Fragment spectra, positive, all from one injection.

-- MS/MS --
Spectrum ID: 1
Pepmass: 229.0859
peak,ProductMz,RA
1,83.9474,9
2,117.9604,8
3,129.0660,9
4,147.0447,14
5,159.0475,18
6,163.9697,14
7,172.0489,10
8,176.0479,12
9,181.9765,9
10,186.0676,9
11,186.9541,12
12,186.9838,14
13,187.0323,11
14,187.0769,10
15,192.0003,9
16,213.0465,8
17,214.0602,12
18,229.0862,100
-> Best ion formula, uncertain: C14H13O3+. RT 11.3 min.

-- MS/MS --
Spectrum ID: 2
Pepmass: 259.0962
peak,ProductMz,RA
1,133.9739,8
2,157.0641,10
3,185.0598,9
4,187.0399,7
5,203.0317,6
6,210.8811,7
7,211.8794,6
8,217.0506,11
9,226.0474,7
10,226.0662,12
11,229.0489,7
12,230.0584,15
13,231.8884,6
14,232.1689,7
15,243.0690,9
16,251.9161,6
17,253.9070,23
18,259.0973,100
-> C15H15O4+; most likely C15H14O4 as [M+H]+. No structure assigned. RT 11.3 min.

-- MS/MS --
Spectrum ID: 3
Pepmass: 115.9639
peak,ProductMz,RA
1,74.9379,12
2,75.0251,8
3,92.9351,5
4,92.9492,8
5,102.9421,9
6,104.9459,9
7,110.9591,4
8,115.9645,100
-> Reads as inorganic or metal-containing ion. (p = 0.80). RT 11.3 min.

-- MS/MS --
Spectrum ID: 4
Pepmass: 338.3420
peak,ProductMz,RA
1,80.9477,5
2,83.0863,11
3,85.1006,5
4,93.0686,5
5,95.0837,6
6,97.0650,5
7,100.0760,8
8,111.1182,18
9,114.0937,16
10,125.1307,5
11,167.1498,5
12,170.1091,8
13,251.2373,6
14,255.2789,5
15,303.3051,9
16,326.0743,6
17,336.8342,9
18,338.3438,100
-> Best ion formula, uncertain: C22H44NO+. RT 11.3 min.

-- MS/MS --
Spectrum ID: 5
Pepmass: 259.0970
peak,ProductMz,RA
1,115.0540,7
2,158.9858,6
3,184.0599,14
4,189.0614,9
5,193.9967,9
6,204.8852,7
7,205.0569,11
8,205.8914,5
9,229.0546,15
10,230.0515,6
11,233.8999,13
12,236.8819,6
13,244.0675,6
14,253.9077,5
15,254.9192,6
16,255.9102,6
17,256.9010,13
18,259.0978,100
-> The ion is C15H15O4+. A better scan would help confirm this. RT 11.3 min.

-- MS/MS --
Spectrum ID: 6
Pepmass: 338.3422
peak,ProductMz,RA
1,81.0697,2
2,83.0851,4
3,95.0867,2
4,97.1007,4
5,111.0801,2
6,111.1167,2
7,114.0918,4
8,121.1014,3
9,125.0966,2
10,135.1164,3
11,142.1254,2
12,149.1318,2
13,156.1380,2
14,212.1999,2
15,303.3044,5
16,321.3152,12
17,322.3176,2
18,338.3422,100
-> Tentatively the lipid FA 22:1 amide (C22H43NO, [M+H]+). (p = 0.50). RT 11.4 min.
Annotated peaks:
81.0697: C6H9+
83.0851: C6H11+
97.1007: C7H13+
111.0801: C7H11O+
111.1167: C8H15+
114.0918: C6H12NO+
121.1014: C9H13+
125.0966: C8H13O+
135.1164: C10H15+
149.1318: C11H17+
156.1380: C9H18NO+
303.3044: C22H39+ (loss of H2O + NH3)
321.3152: C22H41O+ (loss of NH3)
338.3422: precursor

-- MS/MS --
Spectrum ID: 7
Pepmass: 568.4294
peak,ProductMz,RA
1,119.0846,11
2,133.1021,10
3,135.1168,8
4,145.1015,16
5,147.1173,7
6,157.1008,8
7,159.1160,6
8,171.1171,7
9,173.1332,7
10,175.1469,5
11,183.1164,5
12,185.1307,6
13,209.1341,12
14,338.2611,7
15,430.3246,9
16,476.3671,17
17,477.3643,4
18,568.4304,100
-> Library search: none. No confident formula. By mass alone: 173.1332 C13H17+, 171.1171 C13H15+, 157.1008 C12H13+, 147.1173 C11H15+, 145.1015 C11H13+, 135.1168 C10H15+, 133.1021 C10H13+. RT 11.4 min.

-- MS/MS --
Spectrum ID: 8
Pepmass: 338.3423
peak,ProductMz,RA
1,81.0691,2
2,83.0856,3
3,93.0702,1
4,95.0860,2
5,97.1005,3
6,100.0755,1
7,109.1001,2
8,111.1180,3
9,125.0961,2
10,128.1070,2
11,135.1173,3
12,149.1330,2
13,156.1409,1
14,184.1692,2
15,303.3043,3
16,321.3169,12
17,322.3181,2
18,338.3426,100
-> Tentatively the lipid FA 22:1 amide (C22H43NO, [M+H]+). (p = 0.50). RT 11.4 min.
Annotated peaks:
81.0691: C6H9+
83.0856: C6H11+
93.0702: C7H9+
95.0860: C7H11+
97.1005: C7H13+
100.0755: C5H10NO+
125.0961: C8H13O+
128.1070: C7H14NO+
135.1173: C10H15+
149.1330: C11H17+
184.1692: C11H22NO+
303.3043: C22H39+ (loss of H2O + NH3)
321.3169: C22H41O+ (loss of NH3)
338.3426: precursor

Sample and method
Organism: Citrus sinensis
Acquired on: maXis 4G
Preparation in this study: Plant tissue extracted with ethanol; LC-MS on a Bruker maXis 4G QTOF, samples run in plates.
Hlb disease rating: 4
Health: Sick
Genotype: rootstock: Swingle
Material: Budwood
Strain: Valencia
Project: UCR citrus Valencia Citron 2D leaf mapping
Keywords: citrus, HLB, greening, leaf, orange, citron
